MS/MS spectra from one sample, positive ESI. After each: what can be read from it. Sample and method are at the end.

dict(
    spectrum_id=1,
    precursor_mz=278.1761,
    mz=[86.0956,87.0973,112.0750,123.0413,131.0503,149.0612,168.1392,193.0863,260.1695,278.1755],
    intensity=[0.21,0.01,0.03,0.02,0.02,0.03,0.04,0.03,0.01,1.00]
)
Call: Likely O=C(CCCCc1ccc(O)c(O)c1)N1CCCCC1 (C16H23NO3, [M+H]+). Likely class: Piperidines. Eluted at 179 s.
Structure candidates for C16H23NO3 [M+H]+, most likely first: O=C(CCCCc1ccc(O)c(O)c1)N1CCCCC1 0.79; not listed 0.21
Peaks: 278.1755: C16H24NO3+ (precursor); 193.0863: C11H13O3+ from *C(=O)CCCCc1ccc(O)c(O)c1; 168.1392: C10H18NO+ from *CCCCC(=O)N1CCCCC1; 112.0750: C6H10NO+ from *C(=O)N1CCCCC1; 86.0956: C5H12N+ from *N1CCCCC1

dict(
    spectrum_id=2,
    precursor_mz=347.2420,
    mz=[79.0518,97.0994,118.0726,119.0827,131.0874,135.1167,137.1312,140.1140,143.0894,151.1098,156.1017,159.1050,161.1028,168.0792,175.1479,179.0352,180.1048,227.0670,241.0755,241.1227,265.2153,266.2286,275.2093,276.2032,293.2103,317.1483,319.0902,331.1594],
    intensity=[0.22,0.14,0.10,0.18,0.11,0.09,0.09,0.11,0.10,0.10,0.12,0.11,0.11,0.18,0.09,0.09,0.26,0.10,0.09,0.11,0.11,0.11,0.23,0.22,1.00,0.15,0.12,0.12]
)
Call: Best ion formula, uncertain: C18H35O6+. This scan alone may not settle the call. Some main peaks are unassigned, so the spectrum may be mixed. Eluted at 182 s.

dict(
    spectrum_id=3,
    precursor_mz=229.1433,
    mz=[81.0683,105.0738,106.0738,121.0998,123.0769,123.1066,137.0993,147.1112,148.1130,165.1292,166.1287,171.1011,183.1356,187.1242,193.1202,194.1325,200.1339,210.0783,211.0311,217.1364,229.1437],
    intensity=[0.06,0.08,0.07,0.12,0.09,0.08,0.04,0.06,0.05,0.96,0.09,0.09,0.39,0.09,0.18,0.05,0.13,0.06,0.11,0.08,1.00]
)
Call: Best ion formula, uncertain: C12H21O4+. Eluted at 182 s.

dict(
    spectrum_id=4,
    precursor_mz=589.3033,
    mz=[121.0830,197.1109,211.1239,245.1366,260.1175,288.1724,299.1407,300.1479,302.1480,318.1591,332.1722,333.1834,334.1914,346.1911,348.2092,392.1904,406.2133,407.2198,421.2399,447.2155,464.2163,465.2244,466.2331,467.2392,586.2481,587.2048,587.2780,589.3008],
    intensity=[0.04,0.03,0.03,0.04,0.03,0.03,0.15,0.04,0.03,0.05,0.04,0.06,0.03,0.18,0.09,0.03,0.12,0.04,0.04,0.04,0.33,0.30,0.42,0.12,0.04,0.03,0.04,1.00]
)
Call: Likely formula C33H40N4O6 ([M+H]+, ion C33H41N4O6+). Likely class: Tetrapyrroles and derivatives. Eluted at 186 s.
Structure candidates for C33H40N4O6 [M+H]+, most likely first: CC=C1C(=CC2=NC(=Cc3[nH]c(CC4NC(=O)C(CC)=C4C)c(C)c3CCC(=O)O)C(CCC(=O)O)=C2C)NC(=O)C1C (in silico) 0.13; not listed 0.87
Peaks: 589.3008: C33H41N4O6+ (precursor); 466.2331: C26H32N3O5+; 465.2244: C28H33O6+; 464.2163: C26H30N3O5+; 447.2155: C28H31O5+; 421.2399: C28H29N4+; 348.2092: C24H28O2+•; 346.1911: C22H24N3O+; 334.1914: C21H24N3O+; 333.1834: C23H25O2+; 332.1722: C18H24N2O4+•; 318.1591: C20H20N3O+; 302.1480: C16H20N3O3+; 300.1479: C20H18N3+; 260.1175: C17H14N3+; 211.1239: C14H15N2+

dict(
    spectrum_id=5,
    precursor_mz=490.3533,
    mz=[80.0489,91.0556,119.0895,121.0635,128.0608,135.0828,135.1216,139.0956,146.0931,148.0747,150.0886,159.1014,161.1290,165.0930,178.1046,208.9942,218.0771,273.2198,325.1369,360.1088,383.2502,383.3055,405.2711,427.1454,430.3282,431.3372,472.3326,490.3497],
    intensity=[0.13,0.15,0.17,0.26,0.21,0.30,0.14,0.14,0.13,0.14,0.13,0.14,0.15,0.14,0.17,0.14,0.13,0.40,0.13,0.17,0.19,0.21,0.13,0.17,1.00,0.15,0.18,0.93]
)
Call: Best ion formula, uncertain: C29H48NO5+. Eluted at 186 s.

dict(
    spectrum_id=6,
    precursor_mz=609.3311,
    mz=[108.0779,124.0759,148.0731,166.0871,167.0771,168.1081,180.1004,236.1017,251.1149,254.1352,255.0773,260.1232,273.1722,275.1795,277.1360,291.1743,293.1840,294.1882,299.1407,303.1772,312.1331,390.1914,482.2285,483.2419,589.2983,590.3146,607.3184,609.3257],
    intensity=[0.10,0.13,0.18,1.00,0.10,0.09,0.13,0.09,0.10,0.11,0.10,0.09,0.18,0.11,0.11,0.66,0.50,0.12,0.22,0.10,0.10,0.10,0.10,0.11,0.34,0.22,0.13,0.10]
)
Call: Likely formula C33H44N4O7 ([M+H]+, ion C33H45N4O7+). This scan alone may not settle the call. Eluted at 187 s.
Structure candidates for C33H44N4O7 [M+H]+, most likely first: CCC1=C(C)C(Cc2[nH]c(Cc3[nH]c(CC4NC(=O)C(C)=C4CCO)c(C)c3CCC(=O)O)c(CCC(=O)O)c2C)NC1=O 0.22; CC=C1C(=O)NC(Cc2[nH]c(Cc3[nH]c(=CC4NC(=O)C(C)C4CC)c(=CO)c3CCC(=O)O)c(CCC(=O)O)c2C)C1C 0.03; CCC1C(=O)NC(Cc2[nH]c(Cc3[nH]c(C=C4NC(=O)C(C)C4CC)c(C)c3CCC(=O)O)c(CCC(=O)O)c2C)C1=CO 0.03; not listed 0.72
Peaks: 483.2419: C31H33NO4+•; 482.2285: C26H32N3O6+; 390.1914: C21H28NO6+; 312.1331: C17H18N3O3+; 293.1840: C16H25N2O3+; 291.1743: C21H23O+; 275.1795: C21H23+; 260.1232: C10H18N3O5+; 255.0773: C14H11N2O3+; 254.1352: C8H20N3O6+; 236.1017: C11H14N3O3+; 180.1004: C8H12N4O+•; 166.0871: C9H12NO2+; 124.0759: C7H10NO+

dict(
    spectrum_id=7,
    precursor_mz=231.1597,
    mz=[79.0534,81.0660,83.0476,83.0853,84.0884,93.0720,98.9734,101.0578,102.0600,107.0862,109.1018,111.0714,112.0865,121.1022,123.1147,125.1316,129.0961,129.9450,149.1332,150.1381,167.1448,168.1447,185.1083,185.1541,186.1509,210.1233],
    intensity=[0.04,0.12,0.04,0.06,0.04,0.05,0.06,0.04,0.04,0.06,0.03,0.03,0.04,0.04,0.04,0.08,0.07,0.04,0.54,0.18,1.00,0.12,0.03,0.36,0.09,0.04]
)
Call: Ion formula C12H23O4+; adduct and structure open. This scan alone may not settle the call. Some main peaks are unassigned, so the spectrum may be mixed. Eluted at 188 s.

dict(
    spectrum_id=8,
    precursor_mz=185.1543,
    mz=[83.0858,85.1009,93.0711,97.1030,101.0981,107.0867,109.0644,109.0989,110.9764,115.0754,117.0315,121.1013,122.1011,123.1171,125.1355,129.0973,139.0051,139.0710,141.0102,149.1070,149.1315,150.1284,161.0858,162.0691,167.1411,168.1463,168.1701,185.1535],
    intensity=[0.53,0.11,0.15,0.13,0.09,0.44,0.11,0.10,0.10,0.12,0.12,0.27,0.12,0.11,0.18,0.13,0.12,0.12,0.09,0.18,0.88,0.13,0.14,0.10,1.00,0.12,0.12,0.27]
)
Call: Ion formula C11H21O2+; adduct and structure open. Eluted at 188 s.

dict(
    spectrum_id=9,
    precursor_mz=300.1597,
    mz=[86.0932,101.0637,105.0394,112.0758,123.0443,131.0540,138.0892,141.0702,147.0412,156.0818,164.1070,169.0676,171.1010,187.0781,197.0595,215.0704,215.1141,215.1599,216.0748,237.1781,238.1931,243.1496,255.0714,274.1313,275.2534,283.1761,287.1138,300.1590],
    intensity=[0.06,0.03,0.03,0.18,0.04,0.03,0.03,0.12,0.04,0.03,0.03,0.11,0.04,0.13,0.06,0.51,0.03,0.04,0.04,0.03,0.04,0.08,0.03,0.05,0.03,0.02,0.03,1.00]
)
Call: Likely formula C18H21NO3 ([M+H]+, ion C18H22NO3+). Eluted at 192 s.
Structure candidates for C18H21NO3 [M+H]+, most likely first: O=C(C=CC=CC=Cc1ccc(O)c(O)c1)N1CCCCC1 0.14; CC(C=CC(=O)N1CCCCC1)=Cc1ccc2c(c1)OCO2 0.07; O=c1oc2c(CN3CCCCC3)c(O)ccc2c2c1CCC2 0.04; not listed 0.75
Peaks: 300.1590: C18H22NO3+ (precursor); 215.0704: C13H11O3+ (C5H11N lost); 197.0595: C13H9O2+; 171.1010: C9H15O3+; 164.1070: C10H14NO+; 141.0702: C11H9+; 123.0443: C7H7O2+; 112.0758: C6H10NO+

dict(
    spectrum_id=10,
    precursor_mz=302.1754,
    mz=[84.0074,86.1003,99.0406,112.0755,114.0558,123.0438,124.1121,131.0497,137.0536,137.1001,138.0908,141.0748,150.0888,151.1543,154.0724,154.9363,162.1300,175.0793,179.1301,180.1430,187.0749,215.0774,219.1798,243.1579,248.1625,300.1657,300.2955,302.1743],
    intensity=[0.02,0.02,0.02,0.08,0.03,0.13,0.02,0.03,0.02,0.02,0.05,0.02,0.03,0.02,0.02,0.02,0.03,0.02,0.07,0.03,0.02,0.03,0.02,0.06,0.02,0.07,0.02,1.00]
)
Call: Likely formula C18H23NO3 ([M+H]+, ion C18H24NO3+). Eluted at 194 s.

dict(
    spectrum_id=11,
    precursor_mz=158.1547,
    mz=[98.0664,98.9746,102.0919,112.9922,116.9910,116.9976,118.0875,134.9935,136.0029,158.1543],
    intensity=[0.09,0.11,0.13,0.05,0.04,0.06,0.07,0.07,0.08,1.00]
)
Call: Best ion formula, uncertain: C9H20NO+. This scan alone may not settle the call. Eluted at 200 s.

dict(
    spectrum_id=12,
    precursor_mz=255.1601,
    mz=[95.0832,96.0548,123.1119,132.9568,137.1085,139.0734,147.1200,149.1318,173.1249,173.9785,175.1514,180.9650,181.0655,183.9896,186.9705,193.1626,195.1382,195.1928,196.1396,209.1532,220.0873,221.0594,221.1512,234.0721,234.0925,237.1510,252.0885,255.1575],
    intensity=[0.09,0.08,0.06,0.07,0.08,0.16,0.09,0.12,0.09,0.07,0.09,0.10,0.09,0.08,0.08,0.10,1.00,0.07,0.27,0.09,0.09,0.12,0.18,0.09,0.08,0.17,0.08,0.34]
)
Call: Best ion formula, uncertain: C14H23O4+. Eluted at 204 s.
Peaks: 255.1575: C14H23O4+ (precursor); 209.1532: C13H21O2+ (CH2O2 lost); 195.1382: C12H19O2+ (C2H4O2 lost); 149.1318: C11H17+

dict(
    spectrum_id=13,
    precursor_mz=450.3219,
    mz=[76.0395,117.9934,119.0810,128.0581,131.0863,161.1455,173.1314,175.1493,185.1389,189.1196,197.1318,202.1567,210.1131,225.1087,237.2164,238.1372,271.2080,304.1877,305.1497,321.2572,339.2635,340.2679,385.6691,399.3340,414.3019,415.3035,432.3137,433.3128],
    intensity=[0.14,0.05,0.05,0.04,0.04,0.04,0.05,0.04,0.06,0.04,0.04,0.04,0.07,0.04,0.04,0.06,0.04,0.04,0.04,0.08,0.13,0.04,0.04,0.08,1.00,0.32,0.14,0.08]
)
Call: Tentatively Glycoursodeoxycholic acid, CC(CCC(=O)NCC(=O)O)C1CCC2C3C(O)CC4CC(O)CCC4(C)C3CCC12C (C26H43NO5, [M+H]+). Likely class: Steroids and steroid derivatives. This scan alone may not settle the call. Eluted at 212 s.
Structure candidates for C26H43NO5 [M+H]+, most likely first: Glycoursodeoxycholic acid, CC(CCC(=O)NCC(=O)O)C1CCC2C3C(O)CC4CC(O)CCC4(C)C3CCC12C 0.65; glycodeoxycholic acid, CC(CCC(=O)NCC(=O)O)C1CCC2C3CCC4CC(O)CCC4(C)C3CC(O)C12C 0.04; not listed 0.31
Peaks: 414.3019: C26H40NO3+ (2 H2O lost); 321.2572: C24H33+; 210.1131: C11H16NO3+; 173.1314: C13H17+; 131.0863: C10H11+; 76.0395: C2H6NO2+

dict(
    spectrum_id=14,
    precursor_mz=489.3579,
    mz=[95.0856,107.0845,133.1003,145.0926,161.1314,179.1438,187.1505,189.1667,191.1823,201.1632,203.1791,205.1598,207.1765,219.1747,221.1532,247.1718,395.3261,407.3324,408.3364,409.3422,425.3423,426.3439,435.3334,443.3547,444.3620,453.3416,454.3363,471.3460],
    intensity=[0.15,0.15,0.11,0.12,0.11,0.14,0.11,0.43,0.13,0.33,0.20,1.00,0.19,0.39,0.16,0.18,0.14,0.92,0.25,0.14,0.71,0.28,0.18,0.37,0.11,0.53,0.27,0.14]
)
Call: Tentatively euscaphic acid, CC1CCC2(C(=O)O)CCC3(C)C(=CCC4C5(C)CC(O)C(O)C(C)(C)C5CCC43C)C2C1(C)O or a related isomer (C30H48O5, [M+H]+). Likely class: Prenol lipids. Eluted at 220 s.
Structure candidates for C30H48O5 [M+H]+, most likely first: euscaphic acid, CC1CCC2(C(=O)O)CCC3(C)C(=CCC4C5(C)CC(O)C(O)C(C)(C)C5CCC43C)C2C1(C)O 0.40; Madasiatic acid, CC1CCC2(C(=O)O)CCC3(C)C(=CCC4C5(C)CC(O)C(O)C(C)(C)C5C(O)CC43C)C2C1C 0.10; arjunic acid, CC1(C)CCC2(C(=O)O)CCC3(C)C(=CCC4C5(C)CC(O)C(O)C(C)(C)C5CCC43C)C2C1O 0.06; uncaric acid, CC1CCC2(C(=O)O)CCC3(C)C(=CCC4C5(C)CCC(O)C(C)(C)C5C(O)CC43C)C2C1(C)O 0.05; CC1(C)CCC2(C(=O)O)CCC3(C)C(=CCC4C5(C)CC(O)C(O)C(C)(C)C5CCC43C)C2(O)C1 0.04; not listed 0.35
Peaks: 471.3460: C30H47O4+ (H2O lost); 444.3620: C29H48O3+•; 425.3423: C29H45O2+ (CH2O2 + H2O lost); 407.3324: C29H43O+ (CH6O4 lost); 221.1532: C14H21O2+; 219.1747: C15H23O+; 205.1598: C14H21O+; 203.1791: C15H23+; 201.1632: C15H21+; 179.1438: C12H19O+; 161.1314: C12H17+; 133.1003: C10H13+; 107.0845: C8H11+; 95.0856: C7H11+

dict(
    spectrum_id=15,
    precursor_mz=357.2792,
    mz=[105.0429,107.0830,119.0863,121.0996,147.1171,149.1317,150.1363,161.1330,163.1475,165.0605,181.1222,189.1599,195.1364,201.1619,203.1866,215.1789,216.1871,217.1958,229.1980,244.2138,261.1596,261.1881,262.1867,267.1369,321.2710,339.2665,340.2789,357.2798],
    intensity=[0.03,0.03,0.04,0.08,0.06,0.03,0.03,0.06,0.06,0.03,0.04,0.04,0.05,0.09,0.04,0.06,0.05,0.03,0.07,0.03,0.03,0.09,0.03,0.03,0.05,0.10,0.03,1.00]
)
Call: Ion formula C24H37O2+; adduct and structure open. Eluted at 228 s.

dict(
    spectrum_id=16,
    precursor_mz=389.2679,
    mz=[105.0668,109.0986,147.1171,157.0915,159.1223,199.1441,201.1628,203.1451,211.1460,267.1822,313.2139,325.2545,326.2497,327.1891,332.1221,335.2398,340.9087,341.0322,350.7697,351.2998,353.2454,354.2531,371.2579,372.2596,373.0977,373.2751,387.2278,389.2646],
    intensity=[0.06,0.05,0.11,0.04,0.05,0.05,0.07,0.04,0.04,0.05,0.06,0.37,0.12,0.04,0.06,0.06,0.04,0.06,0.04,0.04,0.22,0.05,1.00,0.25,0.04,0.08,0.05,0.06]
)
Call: Likely formula C24H36O4 ([M+H]+, ion C24H37O4+). Likely class: Steroids and steroid derivatives. Eluted at 236 s.
Structure candidates for C24H36O4 [M+H]+, most likely first: 3,12-Diketocholanic acid, CC(CCC(=O)O)C1CCC2C3CCC4CC(=O)CCC4(C)C3CC(=O)C12C 0.32; 7,12-Dioxo-5beta-cholan-24-oic acid, CC(CCC(=O)O)C1CCC2C3C(=O)CC4CCCCC4(C)C3CC(=O)C12C 0.05; not listed 0.63
Peaks: 389.2646: C24H37O4+ (precursor); 371.2579: C24H35O3+ (H2O lost); 353.2454: C24H33O2+ (2 H2O lost); 325.2545: C23H33O+ (CH2O2 + H2O lost); 313.2139: C21H29O2+ (C3H8O2 lost); 201.1628: C15H21+; 147.1171: C11H15+

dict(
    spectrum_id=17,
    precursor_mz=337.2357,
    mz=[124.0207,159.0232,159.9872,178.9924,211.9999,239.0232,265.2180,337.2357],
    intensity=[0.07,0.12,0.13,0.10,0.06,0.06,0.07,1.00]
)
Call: Best ion formula, uncertain: C20H33O4+. This scan alone may not settle the call. Eluted at 239 s.

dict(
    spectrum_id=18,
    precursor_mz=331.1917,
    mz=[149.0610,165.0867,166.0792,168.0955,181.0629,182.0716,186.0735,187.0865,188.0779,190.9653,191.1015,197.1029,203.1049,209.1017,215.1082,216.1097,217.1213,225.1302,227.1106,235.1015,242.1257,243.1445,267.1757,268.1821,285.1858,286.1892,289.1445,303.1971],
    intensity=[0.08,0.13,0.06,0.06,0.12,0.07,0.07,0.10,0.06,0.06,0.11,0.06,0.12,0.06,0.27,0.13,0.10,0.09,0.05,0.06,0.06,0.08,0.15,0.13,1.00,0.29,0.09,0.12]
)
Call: Likely formula C20H26O4 ([M+H]+, ion C20H27O4+). Likely class: Prenol lipids. Eluted at 258 s.
Structure candidates for C20H26O4 [M+H]+, most likely first: Carnosol, CC(C)c1cc2c(c(O)c1O)C13CCCC(C)(C)C1CC2OC3=O 0.26; CC(C)c1cc(O)c2c(c1O)C1CC3C(C)(C)CCCC23C(=O)O1 0.06; not listed 0.68
Peaks: 303.1971: C19H27O3+ (CO lost); 289.1445: C17H21O4+ (C3H6 lost); 285.1858: C19H25O2+ (CH2O2 lost); 268.1821: C19H24O+•; 267.1757: C19H23O+ (CH2O2 + H2O lost); 217.1213: C14H17O2+

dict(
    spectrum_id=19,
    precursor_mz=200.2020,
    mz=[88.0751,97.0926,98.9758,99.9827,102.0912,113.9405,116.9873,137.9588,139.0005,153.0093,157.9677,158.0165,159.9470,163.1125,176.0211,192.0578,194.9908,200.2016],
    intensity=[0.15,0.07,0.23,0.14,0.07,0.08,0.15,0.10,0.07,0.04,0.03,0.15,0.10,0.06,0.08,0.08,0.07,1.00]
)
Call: Best ion formula, uncertain: C12H26NO+. This scan alone may not settle the call. Eluted at 265 s.
